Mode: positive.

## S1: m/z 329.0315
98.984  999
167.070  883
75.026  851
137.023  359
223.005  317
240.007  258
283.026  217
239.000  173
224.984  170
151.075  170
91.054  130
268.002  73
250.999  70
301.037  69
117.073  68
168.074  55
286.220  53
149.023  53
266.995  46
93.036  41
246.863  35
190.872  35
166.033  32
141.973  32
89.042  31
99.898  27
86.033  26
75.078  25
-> Mass differences fit CH2O2 to 283.026. Tentative formulas, best first: C11H14NaO8S+ (95% of fragment height). tR 3.8 min.

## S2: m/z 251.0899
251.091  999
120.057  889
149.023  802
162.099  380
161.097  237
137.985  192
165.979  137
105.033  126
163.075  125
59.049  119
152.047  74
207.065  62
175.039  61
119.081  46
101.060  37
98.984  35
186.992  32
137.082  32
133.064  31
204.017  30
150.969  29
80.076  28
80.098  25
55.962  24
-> Likely formula C13H14O5 ([M+H]+, ion C13H15O5+). Confidence 0.87. tR 3.8 min.
Peak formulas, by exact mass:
m/z 59.049 C3H7O+
m/z 101.060 C5H9O2+
m/z 105.033 C7H5O+
m/z 149.023 C8H5O3+
m/z 161.097 C11H13O+ loss of C2H2O4
m/z 163.075 C10H11O2+ loss of C3H4O3
m/z 175.039 C10H7O3+ loss of C3H8O2
m/z 207.065 C11H11O4+ loss of C2H4O
m/z 251.091 C13H15O5+ precursor

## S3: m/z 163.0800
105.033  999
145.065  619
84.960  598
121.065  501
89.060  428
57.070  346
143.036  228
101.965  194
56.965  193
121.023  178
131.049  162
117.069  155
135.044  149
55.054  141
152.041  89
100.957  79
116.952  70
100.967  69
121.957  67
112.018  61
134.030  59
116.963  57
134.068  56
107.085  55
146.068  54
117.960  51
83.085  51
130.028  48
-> By mass alone: 89.060 C4H9O2+, 83.085 C6H11+, 57.070 C4H9+, 55.054 C4H7+. tR 3.9 min.

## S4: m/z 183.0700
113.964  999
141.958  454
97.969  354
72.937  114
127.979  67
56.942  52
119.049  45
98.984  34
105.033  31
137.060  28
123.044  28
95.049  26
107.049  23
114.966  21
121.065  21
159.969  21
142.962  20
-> Likely iron adduct ion: FeC8H17N+. Confidence 0.60. tR 3.9 min.

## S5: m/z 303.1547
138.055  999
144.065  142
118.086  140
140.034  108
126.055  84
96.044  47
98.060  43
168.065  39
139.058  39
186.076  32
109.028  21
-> Tentative composition C13H23N2O6+. Confidence 0.81. tR 3.9 min.
Peak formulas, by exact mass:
m/z 96.044 C5H6NO+
m/z 98.060 C5H8NO+
m/z 118.086 C5H12NO2+
m/z 126.055 C6H8NO2+
m/z 138.055 C7H8NO2+
m/z 140.034 C6H6NO3+
m/z 144.065 C6H10NO3+

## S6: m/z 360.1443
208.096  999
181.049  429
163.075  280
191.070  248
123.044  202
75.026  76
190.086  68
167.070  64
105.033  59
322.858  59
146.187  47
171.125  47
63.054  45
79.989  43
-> Likely formula C19H21NO6 ([M+H]+, ion C19H22NO6+). Confidence 0.76. tR 4.0 min.
Peak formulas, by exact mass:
m/z 105.033 C7H5O+
m/z 123.044 C7H7O2+
m/z 163.075 C10H11O2+
m/z 167.070 C9H11O3+
m/z 181.049 C9H9O4+
m/z 190.086 C11H12NO2+
m/z 191.070 C11H11O3+
m/z 208.096 C11H14NO3+

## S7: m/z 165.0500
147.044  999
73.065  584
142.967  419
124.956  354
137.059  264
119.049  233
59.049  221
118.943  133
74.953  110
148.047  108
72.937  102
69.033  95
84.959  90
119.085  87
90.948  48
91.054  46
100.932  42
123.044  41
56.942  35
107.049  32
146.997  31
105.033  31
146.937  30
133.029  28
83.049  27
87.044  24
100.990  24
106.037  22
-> No confident match or formula. tR 4.0 min.

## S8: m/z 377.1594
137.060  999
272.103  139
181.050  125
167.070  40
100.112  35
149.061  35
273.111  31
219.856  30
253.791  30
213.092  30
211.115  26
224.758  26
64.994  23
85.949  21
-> Likely formula C20H24O7 ([M+H]+, ion C20H25O7+). Confidence 0.70. tR 4.0 min.
Peak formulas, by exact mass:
m/z 137.060 C8H9O2+
m/z 167.070 C9H11O3+
m/z 181.050 C9H9O4+

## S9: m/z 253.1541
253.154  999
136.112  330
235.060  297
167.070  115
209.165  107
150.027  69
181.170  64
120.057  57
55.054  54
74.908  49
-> Mass differences fit CO2 to 209.165. By mass alone: 136.112 C9H14N+, 55.054 C4H7+. tR 4.1 min.

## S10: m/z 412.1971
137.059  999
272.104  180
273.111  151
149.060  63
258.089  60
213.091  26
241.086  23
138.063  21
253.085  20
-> Likely formula C20H26O8 ([M+NH4]+, ion C20H30NO8+). Confidence 0.78. tR 4.1 min.
Peak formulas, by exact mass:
m/z 137.059 C8H9O2+
m/z 149.060 C9H9O2+

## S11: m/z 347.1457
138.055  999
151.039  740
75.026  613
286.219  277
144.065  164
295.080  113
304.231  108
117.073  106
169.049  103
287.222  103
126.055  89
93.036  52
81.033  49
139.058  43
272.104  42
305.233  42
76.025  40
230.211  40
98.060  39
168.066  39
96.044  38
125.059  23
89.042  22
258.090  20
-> Tentative composition C14H23N2O8+. Confidence 0.58. tR 4.2 min.
Ranked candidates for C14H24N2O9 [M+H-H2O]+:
(NAM)-A, CC(=O)NC1C(O)OC(CO)C(O)C1OC(C)C(=O)NC(C)C(=O)O (0.11)
none of these (0.89)
Peak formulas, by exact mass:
m/z 81.033 C5H5O+
m/z 126.055 C6H8NO2+
m/z 138.055 C7H8NO2+
m/z 144.065 C6H10NO3+
m/z 151.039 C8H7O3+
m/z 169.049 C8H9O4+

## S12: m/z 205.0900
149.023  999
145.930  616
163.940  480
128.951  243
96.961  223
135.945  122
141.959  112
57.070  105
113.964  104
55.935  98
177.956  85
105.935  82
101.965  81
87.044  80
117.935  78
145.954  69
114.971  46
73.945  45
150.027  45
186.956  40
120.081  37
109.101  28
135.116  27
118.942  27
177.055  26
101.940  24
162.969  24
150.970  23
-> By mass alone: 87.044 C4H7O2+, 57.070 C4H9+. tR 4.2 min.

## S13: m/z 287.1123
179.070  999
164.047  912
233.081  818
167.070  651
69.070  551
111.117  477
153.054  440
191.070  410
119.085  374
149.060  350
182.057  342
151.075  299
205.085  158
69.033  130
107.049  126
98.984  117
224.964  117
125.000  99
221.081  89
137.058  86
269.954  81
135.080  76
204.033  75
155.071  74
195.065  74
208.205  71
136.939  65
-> Likely formula C13H18O7 ([M+H]+, ion C13H19O7+). Confidence 0.76. tR 4.3 min.
Peak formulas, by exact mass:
m/z 69.033 C4H5O+
m/z 69.070 C5H9+
m/z 107.049 C7H7O+
m/z 111.117 C8H15+
m/z 119.085 C9H11+
m/z 135.080 C9H11O+
m/z 137.058 C8H9O2+
m/z 149.060 C9H9O2+
m/z 151.075 C9H11O2+
m/z 153.054 C8H9O3+
m/z 155.071 C8H11O3+
m/z 167.070 C9H11O3+
m/z 179.070 C10H11O3+
m/z 191.070 C11H11O3+ loss of C2H8O4
m/z 195.065 C10H11O4+ loss of C3H8O3
m/z 205.085 C12H13O3+ loss of CH6O4
m/z 221.081 C12H13O4+ loss of CH6O3
m/z 233.081 C13H13O4+ loss of 3 H2O

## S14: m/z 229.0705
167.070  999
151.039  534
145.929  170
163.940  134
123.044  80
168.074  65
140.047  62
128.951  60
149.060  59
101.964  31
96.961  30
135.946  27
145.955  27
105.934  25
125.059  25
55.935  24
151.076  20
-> Tentative composition C10H13O6+. Confidence 0.60. tR 4.3 min.
Peak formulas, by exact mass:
m/z 123.044 C7H7O2+
m/z 149.060 C9H9O2+ loss of CH4O4
m/z 151.039 C8H7O3+ loss of C2H6O3
m/z 167.070 C9H11O3+ loss of CH2O3

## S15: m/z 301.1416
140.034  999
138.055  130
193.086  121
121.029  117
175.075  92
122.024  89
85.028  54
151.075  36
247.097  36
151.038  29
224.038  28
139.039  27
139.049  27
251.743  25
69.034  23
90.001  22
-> By mass alone: 140.034 C6H6NO3+, 85.028 C4H5O2+. tR 4.3 min.

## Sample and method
The study covers: Bacteria, Fungi
Mass spectrometer: Q Exactive Plus
This injection: extract: 50% methanol soak; method: reverse phase LC-MS/MS, Q Exactive Plus; material: wood shavings extract
Dataset: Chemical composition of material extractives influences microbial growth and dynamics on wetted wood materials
Tags: metabolomics, built environment, wood
